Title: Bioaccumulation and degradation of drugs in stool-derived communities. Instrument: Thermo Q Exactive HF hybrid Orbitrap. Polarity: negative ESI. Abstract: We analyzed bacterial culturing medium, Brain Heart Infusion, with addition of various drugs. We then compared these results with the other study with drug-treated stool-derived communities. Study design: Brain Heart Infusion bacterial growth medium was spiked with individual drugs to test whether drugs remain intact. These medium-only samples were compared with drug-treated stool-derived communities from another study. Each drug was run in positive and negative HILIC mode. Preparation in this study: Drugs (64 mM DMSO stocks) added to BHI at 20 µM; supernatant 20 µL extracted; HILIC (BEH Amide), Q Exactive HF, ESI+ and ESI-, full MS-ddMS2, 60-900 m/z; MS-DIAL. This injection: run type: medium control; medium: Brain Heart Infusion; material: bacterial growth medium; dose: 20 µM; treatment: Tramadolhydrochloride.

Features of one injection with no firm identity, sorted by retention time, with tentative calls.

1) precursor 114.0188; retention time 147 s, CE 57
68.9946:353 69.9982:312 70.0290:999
Likely formula C4H5NO3 ([M-H]-, ion C4H4NO3-).
Possible structures for C4H5NO3 [M-H]- (probability): Maleamic acid, NC(=O)C=CC(=O)O (37%); 4-hydroxyiminobut-2-enoic acid, O=C(O)C=CC=NO (5%); 4-oxoazetidine-2-carboxylic acid, O=C1CC(C(=O)O)N1 (5%); not listed (53%)

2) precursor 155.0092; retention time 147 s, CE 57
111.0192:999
Tentatively Orotic acid, O=C(O)c1cc(O)nc(O)n1 (C5H4N2O4, [M-H]-). Class: Diazines.
Possible structures for C5H4N2O4 [M-H]- (probability): Orotic acid, O=C(O)c1cc(O)nc(O)n1 (56%); not listed (44%)

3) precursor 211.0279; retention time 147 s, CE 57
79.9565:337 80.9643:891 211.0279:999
Likely formula C6H12O6S ([M-H]-, ion C6H11O6S-).

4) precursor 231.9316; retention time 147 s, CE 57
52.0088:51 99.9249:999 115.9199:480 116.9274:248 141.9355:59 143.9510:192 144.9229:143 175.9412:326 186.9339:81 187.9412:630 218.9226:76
Likely inorganic or metal-containing ion.

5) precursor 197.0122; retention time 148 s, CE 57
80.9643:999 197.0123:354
Likely formula C5H10O6S ([M-H]-, ion C5H9O6S-).

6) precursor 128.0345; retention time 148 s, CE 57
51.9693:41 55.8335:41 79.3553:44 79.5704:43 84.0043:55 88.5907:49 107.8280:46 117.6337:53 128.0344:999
The ion is C5H6NO3-. A better scan would help confirm this.

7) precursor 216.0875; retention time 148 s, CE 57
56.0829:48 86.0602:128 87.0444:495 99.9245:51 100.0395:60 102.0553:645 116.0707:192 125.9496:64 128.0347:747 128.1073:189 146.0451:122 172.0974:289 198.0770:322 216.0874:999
[M-H]- of C9H15NO5, probably 2-(butanoylamino)pentanedioic acid, CCCC(=O)NC(CCC(=O)O)C(=O)O. Class: Carboxylic acids and derivatives.
Possible structures for C9H15NO5 [M-H]- (probability): 2-(butanoylamino)pentanedioic acid, CCCC(=O)NC(CCC(=O)O)C(=O)O (72%); 2-(2-methylpropanoylamino)pentanedioic acid, CC(C)C(=O)NC(CCC(=O)O)C(=O)O (in silico) (5%); not listed (23%)

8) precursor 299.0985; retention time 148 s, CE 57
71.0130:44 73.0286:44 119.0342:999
Tentative composition C10H19O10-. This ion alone may not settle the call.

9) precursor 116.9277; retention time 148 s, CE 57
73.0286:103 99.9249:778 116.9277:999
Likely inorganic or metal-containing ion.

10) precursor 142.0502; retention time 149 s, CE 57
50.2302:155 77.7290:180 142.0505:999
Tentative composition C6H8NO3-. This ion alone may not settle the call.

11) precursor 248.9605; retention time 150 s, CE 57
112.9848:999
Likely inorganic or metal-containing ion.

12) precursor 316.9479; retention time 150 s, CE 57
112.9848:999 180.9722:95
Likely salt cluster ion: C5HO6F6Na2-.

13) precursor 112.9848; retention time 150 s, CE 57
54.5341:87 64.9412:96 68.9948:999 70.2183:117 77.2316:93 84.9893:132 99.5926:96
[M-H]- of C2HF3O2, probably Trifluoroacetic acid, O=C(O)C(F)(F)F. A better scan would help confirm this.
Possible structures for C2HF3O2 [M-H]- (probability): Trifluoroacetic acid, O=C(O)C(F)(F)F (76%); not listed (24%)

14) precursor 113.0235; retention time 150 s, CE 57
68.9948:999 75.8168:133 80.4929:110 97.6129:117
The ion is C5H5O3-. A better scan would help confirm this. Much of the strong signal is not assigned to this ion. The spectrum may be mixed.

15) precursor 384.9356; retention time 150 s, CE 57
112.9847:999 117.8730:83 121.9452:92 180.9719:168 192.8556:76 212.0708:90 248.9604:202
Likely salt cluster ion: C6O6F9Na2-.

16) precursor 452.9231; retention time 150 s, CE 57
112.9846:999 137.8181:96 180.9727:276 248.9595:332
Likely inorganic or metal-containing ion.

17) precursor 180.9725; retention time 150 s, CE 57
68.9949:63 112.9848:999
[M-H+HCOONa]- of C2HF3O2, probably Trifluoroacetic acid, O=C(O)C(F)(F)F. Class: Carboxylic acids and derivatives. This ion alone may not settle the call.

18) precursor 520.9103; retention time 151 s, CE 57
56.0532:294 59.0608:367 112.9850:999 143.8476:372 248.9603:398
Likely inorganic or metal-containing ion.

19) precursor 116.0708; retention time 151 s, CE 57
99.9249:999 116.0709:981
Tentative composition C5H10NO2-. A better scan would help confirm this.

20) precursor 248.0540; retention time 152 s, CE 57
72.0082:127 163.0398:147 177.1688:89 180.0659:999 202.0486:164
Tentative composition C10H11NNaO5-. This ion alone may not settle the call.

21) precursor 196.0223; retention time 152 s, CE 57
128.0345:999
Likely formula C5H7NO3 ([M-H+HCOONa]-, ion C6H7NNaO5-). This ion alone may not settle the call.

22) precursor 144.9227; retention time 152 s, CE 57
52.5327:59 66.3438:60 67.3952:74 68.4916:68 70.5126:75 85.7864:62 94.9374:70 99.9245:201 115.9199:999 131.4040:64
Likely iron adduct ion: FeC2HO4-. A better scan would help confirm this.

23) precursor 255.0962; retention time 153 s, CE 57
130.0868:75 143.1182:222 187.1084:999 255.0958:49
Likely formula C8H16N2O3 ([M-H+HCOONa]-, ion C9H16N2NaO5-). Class: Carboxylic acids and derivatives. This ion alone may not settle the call.

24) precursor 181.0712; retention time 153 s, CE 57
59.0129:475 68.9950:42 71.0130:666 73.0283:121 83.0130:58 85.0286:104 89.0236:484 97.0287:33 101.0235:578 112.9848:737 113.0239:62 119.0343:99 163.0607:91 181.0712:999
[M-H]- of C6H14O6; probably Mannitol, OCC(O)C(O)C(O)C(O)CO or a near isomer. Class: Organooxygen compounds. The spectrum may be mixed.
Possible structures for C6H14O6 [M-H]- (probability): Mannitol, OCC(O)C(O)C(O)C(O)CO (83%); not listed (17%)

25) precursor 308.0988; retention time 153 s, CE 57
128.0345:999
Tentative composition C11H18NO9-.
Possible structures for C11H19NO9 [M-H]- (probability): NC(CCC(=O)OC1OC(CO)C(O)C(O)C1O)C(=O)O (42%); not listed (58%)

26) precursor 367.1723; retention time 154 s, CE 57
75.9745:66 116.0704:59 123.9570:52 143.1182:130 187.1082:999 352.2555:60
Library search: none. Formula: undetermined. Precursor loses C6H12O6 to 187.1082.

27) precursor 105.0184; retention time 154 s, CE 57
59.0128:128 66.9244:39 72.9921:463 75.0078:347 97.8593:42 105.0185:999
Fragments: 75.0078 C2H3O3-, 72.9921 C2HO3-. Tentative composition C3H5O4-.

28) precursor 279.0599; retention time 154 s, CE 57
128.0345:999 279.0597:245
[M+Na-2H]- of C10H14N2O6; a weak lead is PyroGlu-Glu, O=C(O)CCC(NC(=O)C1CCC(=O)N1)C(=O)O or something close to it. Class: Carboxylic acids and derivatives. This ion alone may not settle the call.

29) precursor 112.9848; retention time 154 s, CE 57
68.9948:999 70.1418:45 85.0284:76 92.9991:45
Tentatively Trifluoroacetic acid, O=C(O)C(F)(F)F (C2HF3O2, [M-H]-).
Possible structures for C2HF3O2 [M-H]- (probability): Trifluoroacetic acid, O=C(O)C(F)(F)F (60%); not listed (40%)
